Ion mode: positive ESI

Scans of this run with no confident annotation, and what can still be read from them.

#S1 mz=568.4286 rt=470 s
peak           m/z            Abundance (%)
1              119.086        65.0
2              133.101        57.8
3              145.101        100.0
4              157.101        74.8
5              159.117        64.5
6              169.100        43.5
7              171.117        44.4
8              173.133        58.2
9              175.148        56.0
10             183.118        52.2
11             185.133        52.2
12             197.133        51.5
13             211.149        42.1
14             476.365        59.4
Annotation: Low-mass fragments fit 173.133 C13H17+, 171.117 C13H15+, 159.117 C12H15+, 145.101 C11H13+, 119.086 C9H11+.

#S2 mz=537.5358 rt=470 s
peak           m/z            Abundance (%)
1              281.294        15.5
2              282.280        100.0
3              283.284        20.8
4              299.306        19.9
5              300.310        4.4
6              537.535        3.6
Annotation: Tentatively N-[2-(hexadecanoylamino)ethyl]hexadecanamide, CCCCCCCCCCCCCCCC(=O)NCCNC(=O)CCCCCCCCCCCCCCC or a related isomer (C34H68N2O2, [M+H]+). Class: Fatty Acyls. Confidence 0.68.
Possible structures for C34H68N2O2 [M+H]+ (probability): N-[2-(hexadecanoylamino)ethyl]hexadecanamide, CCCCCCCCCCCCCCCC(=O)NCCNC(=O)CCCCCCCCCCCCCCC: 0.68 | other: 0.32
Assigned peaks: 281.294 C18H37N2+ | 282.280 C18H36NO+ | 299.306 C18H39N2O+ | 537.535 C34H69N2O2+ precursor

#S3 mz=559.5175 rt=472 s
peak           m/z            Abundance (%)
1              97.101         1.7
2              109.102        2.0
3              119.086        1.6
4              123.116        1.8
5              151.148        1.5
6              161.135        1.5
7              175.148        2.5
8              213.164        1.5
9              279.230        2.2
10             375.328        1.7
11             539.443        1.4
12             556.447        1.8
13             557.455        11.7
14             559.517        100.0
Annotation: Composition C34H68N2NaO2+; not identified further. Class: Fatty Acyls. Another ion of the same compound would help confirm this. Confidence 0.97.
Assigned peaks: 97.101 C7H13+ | 109.102 C8H13+ | 119.086 C9H11+ | 123.116 C9H15+ | 151.148 C11H19+ | 175.148 C13H19+ | 213.164 C16H21+ | 559.517 C34H68N2NaO2+ precursor

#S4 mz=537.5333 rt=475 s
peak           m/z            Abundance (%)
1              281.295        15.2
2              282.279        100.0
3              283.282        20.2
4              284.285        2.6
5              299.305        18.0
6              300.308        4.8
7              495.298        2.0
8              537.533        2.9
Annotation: Tentatively N-[2-(hexadecanoylamino)ethyl]hexadecanamide, CCCCCCCCCCCCCCCC(=O)NCCNC(=O)CCCCCCCCCCCCCCC or a related isomer (C34H68N2O2, [M+H]+). Class: Fatty Acyls. Confidence 0.68.
Possible structures for C34H68N2O2 [M+H]+ (probability): N-[2-(hexadecanoylamino)ethyl]hexadecanamide, CCCCCCCCCCCCCCCC(=O)NCCNC(=O)CCCCCCCCCCCCCCC: 0.68 | other: 0.32
Assigned peaks: 281.295 C18H37N2+ | 282.279 C18H36NO+ | 299.305 C18H39N2O+ | 537.533 C34H69N2O2+ precursor

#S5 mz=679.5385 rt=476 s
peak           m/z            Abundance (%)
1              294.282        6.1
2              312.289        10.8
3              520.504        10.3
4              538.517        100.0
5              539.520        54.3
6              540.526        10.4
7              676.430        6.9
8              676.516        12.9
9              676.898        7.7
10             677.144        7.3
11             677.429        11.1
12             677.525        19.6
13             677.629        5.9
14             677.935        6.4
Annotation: A weak lead: PE-Cer 34:0;O3, C36H75N2O7P, [M+H]+. Confidence 0.59.
Assigned peaks: 312.289 C19H38NO2+ | 538.517 C34H68NO3+ (loss of C2H8NO4P)

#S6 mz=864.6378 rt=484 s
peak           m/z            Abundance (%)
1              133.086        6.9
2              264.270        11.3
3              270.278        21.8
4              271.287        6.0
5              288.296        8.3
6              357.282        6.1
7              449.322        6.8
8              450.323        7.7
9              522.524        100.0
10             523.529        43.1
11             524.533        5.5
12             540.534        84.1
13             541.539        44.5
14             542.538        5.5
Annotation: A weak lead: Hex2Cer 34:0;O2, C46H89NO13, [M+H]+. Confidence 0.60.
Assigned peaks: 264.270 C18H34N+ | 270.278 C17H36NO+ | 357.282 C24H37O2+ | 449.322 C34H41+ | 450.323 C26H44NO5+ | 522.524 C34H68NO2+ | 540.534 C34H70NO3+

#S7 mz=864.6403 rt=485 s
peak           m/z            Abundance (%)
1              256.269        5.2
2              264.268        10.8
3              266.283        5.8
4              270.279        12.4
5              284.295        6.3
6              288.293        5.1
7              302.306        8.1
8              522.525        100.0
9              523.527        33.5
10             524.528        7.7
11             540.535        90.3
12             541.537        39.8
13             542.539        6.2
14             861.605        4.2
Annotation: A weak lead: Hex2Cer 34:0;O2, C46H89NO13, [M+H]+. Confidence 0.62.
Assigned peaks: 264.268 C18H34N+ | 266.283 C18H36N+ | 270.279 C17H36NO+ | 284.295 C18H38NO+ | 302.306 C18H40NO2+ | 522.525 C34H68NO2+ | 540.535 C34H70NO3+

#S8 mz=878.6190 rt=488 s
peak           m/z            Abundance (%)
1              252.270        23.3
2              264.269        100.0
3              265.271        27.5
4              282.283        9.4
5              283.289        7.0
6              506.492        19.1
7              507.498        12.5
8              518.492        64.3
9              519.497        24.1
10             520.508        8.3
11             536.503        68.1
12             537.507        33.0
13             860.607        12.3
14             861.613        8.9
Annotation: A weak lead: Hex2Cer 34:1;O3, C46H87NO14, [M+H]+. Confidence 0.87.
Assigned peaks: 252.270 C17H34N+ | 264.269 C18H34N+ | 506.492 C33H64NO2+ | 518.492 C34H64NO2+ | 520.508 C34H66NO2+ | 536.503 C34H66NO3+ | 860.607 C46H86NO13+ (loss of H2O)

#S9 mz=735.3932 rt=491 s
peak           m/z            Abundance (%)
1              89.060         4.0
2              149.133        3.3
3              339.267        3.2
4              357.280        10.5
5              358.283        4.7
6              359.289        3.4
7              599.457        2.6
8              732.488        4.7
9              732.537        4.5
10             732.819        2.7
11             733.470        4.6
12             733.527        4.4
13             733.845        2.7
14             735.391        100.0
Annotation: Low-mass fragments fit 149.133 C11H17+, 89.060 C4H9O2+. Often a marker: 89.060 (polyethylene glycol unit); isomers are possible.

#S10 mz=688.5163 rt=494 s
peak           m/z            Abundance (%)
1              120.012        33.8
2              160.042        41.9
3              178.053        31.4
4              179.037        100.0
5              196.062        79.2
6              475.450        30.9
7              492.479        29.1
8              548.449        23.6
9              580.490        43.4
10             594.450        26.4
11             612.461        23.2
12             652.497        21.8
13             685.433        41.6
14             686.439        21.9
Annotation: Mass differences fit 2 H2O to 652.497.

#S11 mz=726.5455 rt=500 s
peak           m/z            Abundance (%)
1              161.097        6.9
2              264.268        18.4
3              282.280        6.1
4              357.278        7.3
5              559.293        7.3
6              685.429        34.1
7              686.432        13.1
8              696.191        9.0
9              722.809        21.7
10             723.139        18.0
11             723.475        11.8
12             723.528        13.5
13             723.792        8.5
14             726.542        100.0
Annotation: Composition C39H77NNaO9+; not identified further. Another ion of the same compound would help confirm this.

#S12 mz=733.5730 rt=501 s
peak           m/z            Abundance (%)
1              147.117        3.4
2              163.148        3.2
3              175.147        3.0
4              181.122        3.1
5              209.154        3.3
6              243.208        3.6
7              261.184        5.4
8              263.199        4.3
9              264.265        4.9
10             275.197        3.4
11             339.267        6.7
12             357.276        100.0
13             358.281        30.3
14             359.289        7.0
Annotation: Tentative composition C48H77O5+. Confidence 0.69.
Possible structures (probability): CCC=CCC=CCC=CCC=CCC=CCCCCCCCC(=O)OC1CCC2(C)C(CCC3C2CC(O)C2(C)C(C(C)CCC(=O)O)CCC32)C1 as [M+H]+: 0.09 | CC(CCC(=O)O)C1CCC2C3CCC4CC(OC(=O)CCC(C)C5CCC6C7CCC8CC(O)CCC8(C)C7CC(O)C56C)CCC4(C)C3CCC12C as [M+H-H2O]+: 0.08 | CC(CCC(=O)OC1CCC2(C)C(C1)CC(O)C1C2CCC2(C)C(C(C)CCC(=O)O)CCC12)C1CCC2C3C(O)CC4CCCCC4(C)C3CCC12C as [M+H-H2O]+: 0.05 | CC(CCC(=O)OC1CCC2(C)C(CCC3C2CC(O)C2(C)C(C(C)CCC(=O)O)CCC32)C1)C1CCC2C3CCC4CC(O)CCC4(C)C3CCC12C as [M+H-H2O]+: 0.05 | CC(CCC(=O)OC1CCC2(C)C(C1)CC(O)C1C2CCC2(C)C(C(C)CCC(=O)O)CCC12)C1CCC2C3CCC4CC(O)CCC4(C)C3CCC12C as [M+H-H2O]+ (in silico): 0.04 | other: 0.69
Assigned peaks: 261.184 C17H25O2+ | 263.199 C17H27O2+ | 339.267 C24H35O+ | 357.276 C24H37O2+

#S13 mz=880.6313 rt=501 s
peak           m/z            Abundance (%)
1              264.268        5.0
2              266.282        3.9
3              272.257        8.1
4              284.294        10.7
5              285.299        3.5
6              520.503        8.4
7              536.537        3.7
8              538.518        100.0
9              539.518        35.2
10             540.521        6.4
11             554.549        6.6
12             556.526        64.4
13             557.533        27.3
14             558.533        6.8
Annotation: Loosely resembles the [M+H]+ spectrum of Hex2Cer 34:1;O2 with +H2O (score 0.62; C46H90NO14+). Mass differences fit C12H20O10 to 556.526.

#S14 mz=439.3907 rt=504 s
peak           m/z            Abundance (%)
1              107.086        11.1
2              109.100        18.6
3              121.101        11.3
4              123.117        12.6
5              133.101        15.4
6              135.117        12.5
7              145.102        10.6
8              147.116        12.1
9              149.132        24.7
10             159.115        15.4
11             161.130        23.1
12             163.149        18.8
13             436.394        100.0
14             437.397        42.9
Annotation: Composition C31H51O+; not identified further. A better scan would help confirm this. Some main peaks are unassigned, so the spectrum may be mixed.

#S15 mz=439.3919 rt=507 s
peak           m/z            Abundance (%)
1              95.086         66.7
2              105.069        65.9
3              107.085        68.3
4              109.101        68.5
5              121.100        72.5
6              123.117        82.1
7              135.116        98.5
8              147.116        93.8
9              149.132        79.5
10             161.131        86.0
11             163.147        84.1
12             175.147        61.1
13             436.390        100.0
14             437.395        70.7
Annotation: Composition C31H51O+; not identified further. Class: Prenol lipids. Confidence 1.00.
Assigned peaks: 95.086 C7H11+ | 105.069 C8H9+ | 107.085 C8H11+ | 109.101 C8H13+ | 121.100 C9H13+ | 123.117 C9H15+ | 135.116 C10H15+ | 147.116 C11H15+ | 149.132 C11H17+ | 161.131 C12H17+ | 163.147 C12H19+ | 175.147 C13H19+

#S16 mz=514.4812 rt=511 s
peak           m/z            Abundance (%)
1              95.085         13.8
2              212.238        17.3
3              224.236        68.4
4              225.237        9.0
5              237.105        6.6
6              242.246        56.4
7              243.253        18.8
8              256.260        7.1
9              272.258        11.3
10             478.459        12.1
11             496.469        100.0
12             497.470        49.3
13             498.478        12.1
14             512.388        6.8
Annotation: A weak lead: Cer 31:0;O3, C31H63NO4, [M+H]+. Confidence 0.64.
Assigned peaks: 95.085 C7H11+ | 212.238 C14H30N+ | 224.236 C15H30N+ | 242.246 C15H32NO+ | 272.258 C16H34NO2+ | 478.459 C31H60NO2+ (loss of 2 H2O) | 496.469 C31H62NO3+ (loss of H2O)

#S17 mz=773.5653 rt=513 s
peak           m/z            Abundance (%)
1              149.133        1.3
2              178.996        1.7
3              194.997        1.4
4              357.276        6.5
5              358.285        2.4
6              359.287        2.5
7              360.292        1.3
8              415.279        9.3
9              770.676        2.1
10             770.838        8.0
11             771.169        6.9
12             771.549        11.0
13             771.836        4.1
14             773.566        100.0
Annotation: Tentative composition C48H78NaO6+. Another ion of the same compound would help confirm this.

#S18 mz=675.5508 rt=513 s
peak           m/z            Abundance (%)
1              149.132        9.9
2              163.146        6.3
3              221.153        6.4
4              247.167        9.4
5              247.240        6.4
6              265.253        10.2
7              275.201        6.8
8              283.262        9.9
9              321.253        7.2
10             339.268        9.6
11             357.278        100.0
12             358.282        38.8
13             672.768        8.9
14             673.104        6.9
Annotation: C42H75O6+; most likely C42H74O6 as [M+H]+. No structure assigned. Class: Steroids and steroid derivatives. Confidence 0.87.
Possible structures for C42H74O6 [M+H]+ (probability): CCCCCCC(O)CCCCCCCCCCC(=O)OC1CCC2(C)C(CCC3C2CC(O)C2(C)C(C(C)CCC(=O)O)CCC32)C1 (in silico): 0.08 | CCCCCCC(O)CCCCCCCCCCC(=O)OC1CCC2(C)C(C1)CC(O)C1C2CCC2(C)C(C(C)CCC(=O)O)CCC12 (in silico): 0.06 | other: 0.86
Assigned peaks: 149.132 C11H17+ | 221.153 C14H21O2+ | 265.253 C18H33O+ | 275.201 C18H27O2+ | 283.262 C18H35O2+ | 339.268 C24H35O+ | 357.278 C24H37O2+

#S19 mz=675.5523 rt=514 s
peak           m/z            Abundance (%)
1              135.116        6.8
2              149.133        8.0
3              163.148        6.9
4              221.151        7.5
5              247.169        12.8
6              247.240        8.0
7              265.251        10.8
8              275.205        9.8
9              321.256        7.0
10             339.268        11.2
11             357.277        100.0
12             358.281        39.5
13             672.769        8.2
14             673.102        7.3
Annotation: C42H75O6+; most likely C42H74O6 as [M+H]+. No structure assigned. Class: Steroids and steroid derivatives. Confidence 0.87.
Possible structures for C42H74O6 [M+H]+ (probability): CCCCCCC(O)CCCCCCCCCCC(=O)OC1CCC2(C)C(CCC3C2CC(O)C2(C)C(C(C)CCC(=O)O)CCC32)C1 (in silico): 0.08 | CCCCCCC(O)CCCCCCCCCCC(=O)OC1CCC2(C)C(C1)CC(O)C1C2CCC2(C)C(C(C)CCC(=O)O)CCC12 (in silico): 0.06 | other: 0.86
Assigned peaks: 135.116 C10H15+ | 149.133 C11H17+ | 163.148 C12H19+ | 247.169 C16H23O2+ | 247.240 C18H31+ | 265.251 C18H33O+ | 321.256 C24H33+ | 339.268 C24H35O+ | 357.277 C24H37O2+

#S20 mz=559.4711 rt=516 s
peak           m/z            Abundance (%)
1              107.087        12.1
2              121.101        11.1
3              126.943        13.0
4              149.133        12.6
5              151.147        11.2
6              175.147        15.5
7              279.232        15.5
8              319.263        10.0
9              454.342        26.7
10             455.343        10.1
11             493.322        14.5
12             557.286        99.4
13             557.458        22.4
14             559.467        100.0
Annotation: Tentative composition C36H63O4+.

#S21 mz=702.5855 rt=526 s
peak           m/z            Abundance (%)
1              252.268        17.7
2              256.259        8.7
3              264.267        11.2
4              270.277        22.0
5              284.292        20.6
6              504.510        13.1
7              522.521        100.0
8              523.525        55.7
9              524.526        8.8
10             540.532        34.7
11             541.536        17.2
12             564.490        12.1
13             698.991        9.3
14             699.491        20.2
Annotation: A weak lead: HexCer 34:0;O2, C40H79NO8, [M+H]+. Confidence 0.60.
Assigned peaks: 252.268 C17H34N+ | 264.267 C18H34N+ | 270.277 C17H36NO+ | 504.510 C34H66NO+ (loss of C6H14O7) | 522.521 C34H68NO2+ (loss of C6H12O6) | 523.525 C38H67+ (loss of C2H13NO8) | 540.532 C34H70NO3+ (loss of C6H10O5)

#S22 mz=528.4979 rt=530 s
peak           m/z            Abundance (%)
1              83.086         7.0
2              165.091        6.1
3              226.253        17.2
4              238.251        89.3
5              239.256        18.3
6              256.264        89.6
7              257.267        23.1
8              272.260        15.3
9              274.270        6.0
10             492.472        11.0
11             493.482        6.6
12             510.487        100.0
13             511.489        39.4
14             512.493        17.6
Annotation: A weak lead: Cer 32:0;O3, C32H65NO4, [M+H]+. Confidence 0.54.
Assigned peaks: 83.086 C6H11+ | 165.091 C10H13O2+ | 226.253 C15H32N+ | 238.251 C16H32N+ | 256.264 C16H34NO+ | 272.260 C16H34NO2+ | 510.487 C32H64NO3+ (loss of H2O)

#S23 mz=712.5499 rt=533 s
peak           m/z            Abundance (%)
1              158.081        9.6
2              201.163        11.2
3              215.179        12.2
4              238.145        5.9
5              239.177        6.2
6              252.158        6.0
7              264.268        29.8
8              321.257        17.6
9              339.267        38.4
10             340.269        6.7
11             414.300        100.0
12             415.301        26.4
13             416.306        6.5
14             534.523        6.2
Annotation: C44H74NO6+; most likely C44H73NO6 as [M+H]+. No structure assigned. Confidence 0.81.
Possible structures for C44H73NO6 [M+H]+ (probability): CCCCCC=CCC=CCCCCCCCC(=O)OC1CCC2(C)C(CCC3C2CC(O)C2(C)C(C(C)CCC(=O)NCC(=O)O)CCC32)C1: 0.47 | CCCCCC=CCC=CCCCCCCCC(=O)OC1CCC2(C)C(C1)CC(O)C1C2CCC2(C)C(C(C)CCC(=O)NCC(=O)O)CCC12 (in silico): 0.05 | other: 0.48
Assigned peaks: 158.081 C7H12NO3+ | 201.163 C15H21+ | 215.179 C16H23+ | 238.145 C13H20NO3+ | 264.268 C18H34N+ | 321.257 C24H33+ | 339.267 C24H35O+ | 414.300 C26H40NO3+ | 534.523 C35H68NO2+ (loss of C9H6O4)

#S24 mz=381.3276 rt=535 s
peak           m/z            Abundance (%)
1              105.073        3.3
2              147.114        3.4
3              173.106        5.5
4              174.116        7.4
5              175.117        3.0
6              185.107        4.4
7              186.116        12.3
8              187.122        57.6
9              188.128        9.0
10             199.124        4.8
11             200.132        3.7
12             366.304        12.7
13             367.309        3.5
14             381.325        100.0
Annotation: Candidate ion formulas, none certain: C26H41N2+ (score 0.38, explains 63%).

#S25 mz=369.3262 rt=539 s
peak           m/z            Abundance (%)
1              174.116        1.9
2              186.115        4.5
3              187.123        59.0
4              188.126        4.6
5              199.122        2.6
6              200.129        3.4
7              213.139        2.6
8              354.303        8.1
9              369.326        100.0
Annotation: Tentative composition C25H41N2+. Confidence 0.80.
Assigned peaks: 187.123 C12H15N2+ (loss of C13H26) | 199.122 C13H15N2+ (loss of C12H26) | 213.139 C14H17N2+ (loss of C11H24) | 369.326 C25H41N2+ precursor

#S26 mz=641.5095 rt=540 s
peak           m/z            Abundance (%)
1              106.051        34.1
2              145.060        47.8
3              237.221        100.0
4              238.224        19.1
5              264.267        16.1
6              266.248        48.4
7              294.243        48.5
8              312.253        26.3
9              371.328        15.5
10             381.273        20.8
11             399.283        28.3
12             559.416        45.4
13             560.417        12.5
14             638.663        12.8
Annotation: C36H69N2O7+; most likely C36H68N2O7 as [M+H]+. No structure assigned. Class: Carboxylic acids and derivatives. Confidence 0.96.
Possible structures for C36H68N2O7 [M+H]+ (probability): CC(C)CCCCCCCCCCCC(=O)OC(CCCCCCCCCCC(C)C)CC(=O)NCC(=O)NC(CO)C(=O)O: 0.09 | Topostin D (D640), CCCCCCCCCCCCCC(CC(=O)NCC(=O)NC(CO)C(=O)O)OC(=O)CCCCCCCCCCCC(C)C: 0.09 | NAGlySer 15:0/16:0, CCCCCCCCCCCCCCC(=O)OC(CCCCCCCC)CCCCCCC(=O)NCC(=O)NC(CO)C(=O)O: 0.05 | other: 0.77
Assigned peaks: 106.051 C3H8NO3+ | 145.060 C5H9N2O3+ | 237.221 C16H29O+ | 264.267 C18H34N+ | 266.248 C17H32NO+ | 294.243 C18H32NO2+ | 312.253 C18H34NO3+ | 371.328 C21H43N2O3+ | 381.273 C21H37N2O4+ | 399.283 C21H39N2O5+

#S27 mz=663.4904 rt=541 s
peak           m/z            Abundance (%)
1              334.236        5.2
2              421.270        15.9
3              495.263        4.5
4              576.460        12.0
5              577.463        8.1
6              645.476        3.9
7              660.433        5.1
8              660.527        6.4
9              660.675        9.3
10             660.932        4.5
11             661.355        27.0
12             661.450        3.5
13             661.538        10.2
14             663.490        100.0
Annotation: Composition C36H68N2NaO7+; not identified further. A better scan would help confirm this.

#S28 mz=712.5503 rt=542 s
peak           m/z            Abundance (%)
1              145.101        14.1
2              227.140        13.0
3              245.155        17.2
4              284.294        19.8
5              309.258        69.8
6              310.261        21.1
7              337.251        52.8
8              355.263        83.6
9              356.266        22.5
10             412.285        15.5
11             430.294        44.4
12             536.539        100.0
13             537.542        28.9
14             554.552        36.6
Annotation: C44H74NO6+; most likely C44H73NO6 as [M+H]+. No structure assigned. Confidence 0.87.
Possible structures for C44H73NO6 [M+H]+ (probability): CCCCCCCCC=CCCCCCCCC(=O)OC1CCC2(C)C(CCC3C2CC(=O)C2(C)C(C(C)CCC(=O)NCC(=O)O)CCC32)C1 (in silico): 0.16 | other: 0.84
Assigned peaks: 145.101 C11H13+ | 245.155 C16H21O2+ | 284.294 C18H38NO+ | 309.258 C23H33+ | 337.251 C24H33O+ | 355.263 C24H35O2+ | 412.285 C26H38NO3+ | 430.294 C26H40NO4+

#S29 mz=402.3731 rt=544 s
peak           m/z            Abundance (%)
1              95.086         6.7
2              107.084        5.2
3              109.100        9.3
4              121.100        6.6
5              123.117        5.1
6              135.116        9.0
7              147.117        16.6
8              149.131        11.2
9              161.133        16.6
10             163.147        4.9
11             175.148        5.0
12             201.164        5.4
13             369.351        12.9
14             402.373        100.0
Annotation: C27H48NO+; most likely C27H47NO as [M+H]+. No structure assigned. Class: Steroids and steroid derivatives. A better scan would help confirm this. Confidence 0.76.
Possible structures for C27H47NO [M+H]+ (probability): CC(C)CCCC(C)C1CCC2C3CC=C4CC(NO)CCC4(C)C3CCC12C: 0.25 | CNC(C)CCCC(C)C1CCC2C3CC=C4CC(O)CCC4(C)C3CCC12C: 0.06 | CC(C)CCCC(C)C1CCC2C3CC=C4CC(ON)CCC4(C)C3CCC12C: 0.04 | CC(C)CCCC(C)C1CCC2C3CC(=NO)C4CCCCC4(C)C3CCC12C: 0.03 | other: 0.62
Assigned peaks: 95.086 C7H11+ | 107.084 C8H11+ | 109.100 C8H13+ | 121.100 C9H13+ | 123.117 C9H15+ | 135.116 C10H15+ | 147.117 C11H15+ | 149.131 C11H17+ | 161.133 C12H17+ | 163.147 C12H19+ | 175.148 C13H19+ | 201.164 C15H21+ | 402.373 C27H48NO+ precursor
